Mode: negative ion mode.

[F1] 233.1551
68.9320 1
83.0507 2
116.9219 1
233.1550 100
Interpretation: Composition C15H21O2-; not identified further. Elutes at 30.3 min. Energy setting: 30.

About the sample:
Sample origin: Homo sapiens
Instrument: Thermo Q Exactive Orbitrap
Study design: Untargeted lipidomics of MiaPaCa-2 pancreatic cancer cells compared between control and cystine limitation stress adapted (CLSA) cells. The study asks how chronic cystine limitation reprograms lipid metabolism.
This injection: strain: MiaPaCa-2; extract: methanol/MTBE/water lipid extraction (upper MTBE phase); material: pancreatic cancer cells; chromatography: Reversed phase; Cadenza CD-C18 HPLC column (3.0 μm) 2.0 mm i.d. x 150 mm length (Imtakt, CD025)
Study: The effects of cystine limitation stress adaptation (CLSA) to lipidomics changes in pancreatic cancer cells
